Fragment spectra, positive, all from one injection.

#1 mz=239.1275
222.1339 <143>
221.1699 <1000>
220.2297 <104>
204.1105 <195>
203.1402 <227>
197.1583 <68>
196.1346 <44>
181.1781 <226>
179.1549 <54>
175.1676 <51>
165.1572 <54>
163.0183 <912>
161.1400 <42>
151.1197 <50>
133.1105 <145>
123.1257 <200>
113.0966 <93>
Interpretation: The ion is C13H19O4+. A better scan would help confirm this. Some main peaks are unassigned, so the spectrum may be mixed. Observed at 5.9 min.

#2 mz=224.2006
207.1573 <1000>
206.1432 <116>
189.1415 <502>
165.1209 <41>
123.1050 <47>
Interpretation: The ion is C14H26NO+. A better scan would help confirm this. Some main peaks are unassigned, so the spectrum may be mixed. Observed at 6.1 min.

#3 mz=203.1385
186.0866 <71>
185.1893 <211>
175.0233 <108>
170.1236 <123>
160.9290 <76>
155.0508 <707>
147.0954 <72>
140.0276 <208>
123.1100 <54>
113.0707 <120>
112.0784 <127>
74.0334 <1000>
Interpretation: Best ion formula, uncertain: C9H19N2O3+. A better scan would help confirm this. Some main peaks are unassigned, so the spectrum may be mixed. Observed at 6.1 min.

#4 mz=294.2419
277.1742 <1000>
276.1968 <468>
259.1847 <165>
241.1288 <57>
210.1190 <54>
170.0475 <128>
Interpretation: The ion is C18H32NO2+. A better scan would help confirm this. Some main peaks are unassigned, so the spectrum may be mixed. Observed at 6.2 min.

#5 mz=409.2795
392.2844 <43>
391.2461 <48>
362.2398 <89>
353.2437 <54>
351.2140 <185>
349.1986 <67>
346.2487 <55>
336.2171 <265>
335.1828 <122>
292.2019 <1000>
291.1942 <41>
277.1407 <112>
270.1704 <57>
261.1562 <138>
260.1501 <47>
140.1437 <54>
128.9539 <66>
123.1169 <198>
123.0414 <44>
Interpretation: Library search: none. No formula scored well. By mass alone: 140.1437 C9H18N+, 123.1169 C9H15+. Observed at 6.2 min.

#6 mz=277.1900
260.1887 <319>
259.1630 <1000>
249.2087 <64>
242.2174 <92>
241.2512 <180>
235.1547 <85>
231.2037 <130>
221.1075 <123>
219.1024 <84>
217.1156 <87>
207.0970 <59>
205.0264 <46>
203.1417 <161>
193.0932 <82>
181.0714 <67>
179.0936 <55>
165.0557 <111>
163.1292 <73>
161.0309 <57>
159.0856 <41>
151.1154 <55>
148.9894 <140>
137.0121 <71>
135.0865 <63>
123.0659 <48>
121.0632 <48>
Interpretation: Best ion formula, uncertain: C16H25N2O2+. A better scan would help confirm this. Some main peaks are unassigned, so the spectrum may be mixed. Observed at 6.2 min.

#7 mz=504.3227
487.2980 <186> "C29H44O4P+"
431.2346 <659> "C25H36O4P+"
375.1725 <1000> "C21H28O4P+"
319.1095 <63> "C17H20O4P+"
Interpretation: Best ion formula, uncertain: C29H47NO4P+. (p = 0.59). Observed at 6.2 min.
Ranked candidates for C29H43O4P [M+NH4]+: CC(C)(C)c1cc2c(c(C(C)(C)C)c1)OP(=O)(O)Oc1c(cc(C(C)(C)C)cc1C(C)(C)C)C2 (0.47); none of these (0.53)

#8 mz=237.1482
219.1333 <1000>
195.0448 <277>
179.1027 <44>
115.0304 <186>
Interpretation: The ion is C14H21O3+. A better scan would help confirm this. Some main peaks are unassigned, so the spectrum may be mixed. Observed at 6.3 min.

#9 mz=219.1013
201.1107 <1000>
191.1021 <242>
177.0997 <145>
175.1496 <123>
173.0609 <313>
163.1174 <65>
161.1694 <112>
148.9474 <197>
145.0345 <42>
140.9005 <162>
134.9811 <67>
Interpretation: The ion is C13H15O3+. A better scan would help confirm this. Some main peaks are unassigned, so the spectrum may be mixed. Observed at 6.3 min.

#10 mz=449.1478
449.1491 <244> "C19H31O8P2+ (precursor)"
393.0867 <1000> "C15H23O8P2+"
337.0240 <300> "C11H15O8P2+"
260.9924 <77> "C5H11O8P2+"
Interpretation: Best ion formula, uncertain: C19H31O8P2+. A better scan would help confirm this. (p = 0.71). Observed at 6.4 min.
Ranked candidates for C19H30O8P2 [M+H]+: CC(C)(C)c1ccc(OP2(=O)OCC3(COP(=O)(O)OC3)CO2)c(C(C)(C)C)c1 (0.32); none of these (0.68)

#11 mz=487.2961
431.2345 <111> "C25H36O4P+"
375.1722 <1000> "C21H28O4P+"
319.1093 <222> "C17H20O4P+"
Interpretation: [M+H]+ of C29H43O4P; best candidate, uncertain: CC(C)(C)c1cc2c(c(C(C)(C)C)c1)OP(=O)(O)Oc1c(cc(C(C)(C)C)cc1C(C)(C)C)C2. Likely class: Organic phosphoric acids and derivatives. (p = 0.52). Observed at 6.4 min.
Ranked candidates for C29H43O4P [M+H]+: CC(C)(C)c1cc2c(c(C(C)(C)C)c1)OP(=O)(O)Oc1c(cc(C(C)(C)C)cc1C(C)(C)C)C2 (0.52); none of these (0.48)

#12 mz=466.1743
449.1482 <92> "C19H31O8P2+"
393.0868 <1000> "C15H23O8P2+"
337.0246 <211> "C11H15O8P2+"
292.2021 <96>
Interpretation: Best ion formula, uncertain: C19H34NO8P2+. This ion alone may not settle the call. (p = 0.52). Observed at 6.4 min.

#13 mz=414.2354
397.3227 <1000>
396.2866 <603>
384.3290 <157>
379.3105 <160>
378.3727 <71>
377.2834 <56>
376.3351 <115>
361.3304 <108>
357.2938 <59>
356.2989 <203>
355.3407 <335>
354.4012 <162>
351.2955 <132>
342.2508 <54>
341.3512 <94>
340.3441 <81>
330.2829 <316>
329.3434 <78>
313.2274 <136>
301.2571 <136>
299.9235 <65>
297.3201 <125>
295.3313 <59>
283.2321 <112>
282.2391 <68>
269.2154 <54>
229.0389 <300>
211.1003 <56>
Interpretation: The ion is C21H33N3NaO4+. This ion alone may not settle the call. Some main peaks are unassigned, so the spectrum may be mixed. Observed at 6.6 min.

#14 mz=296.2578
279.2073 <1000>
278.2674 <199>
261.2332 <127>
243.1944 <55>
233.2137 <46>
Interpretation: The ion is C18H34NO2+. A better scan would help confirm this. Some main peaks are unassigned, so the spectrum may be mixed. Observed at 6.7 min.

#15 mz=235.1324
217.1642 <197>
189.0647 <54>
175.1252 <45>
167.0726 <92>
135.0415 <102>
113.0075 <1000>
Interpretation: The ion is C14H19O3+. A better scan would help confirm this. Some main peaks are unassigned, so the spectrum may be mixed. Observed at 6.8 min.

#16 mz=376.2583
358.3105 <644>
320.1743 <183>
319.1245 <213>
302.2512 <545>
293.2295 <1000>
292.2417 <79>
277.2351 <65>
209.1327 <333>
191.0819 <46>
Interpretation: The ion is C21H34N3O3+. A better scan would help confirm this. Observed at 6.8 min.

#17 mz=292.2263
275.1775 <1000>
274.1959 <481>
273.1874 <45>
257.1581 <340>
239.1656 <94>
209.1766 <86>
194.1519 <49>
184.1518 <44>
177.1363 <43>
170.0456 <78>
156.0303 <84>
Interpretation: Best ion formula, uncertain: C18H30NO2+. Some main peaks are unassigned, so the spectrum may be mixed. Observed at 6.9 min.

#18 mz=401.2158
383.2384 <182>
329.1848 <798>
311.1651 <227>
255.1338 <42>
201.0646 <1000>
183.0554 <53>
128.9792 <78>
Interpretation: The ion is C20H33O8+. A better scan would help confirm this. Some main peaks are unassigned, so the spectrum may be mixed. Observed at 7.0 min.

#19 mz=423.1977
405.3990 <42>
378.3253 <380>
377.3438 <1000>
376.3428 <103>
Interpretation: Best ion formula, uncertain: C20H32NaO8+. This ion alone may not settle the call. Some main peaks are unassigned, so the spectrum may be mixed. Observed at 7.1 min.

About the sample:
Source: Homo sapiens
MS platform: LTQ Orbitrap Velos
Material: Calu-3 2B4 cells
Treatment: MERS-CoV delta4b mutant infection
Time: 12 hours
Method: lipidomics, positive mode
Data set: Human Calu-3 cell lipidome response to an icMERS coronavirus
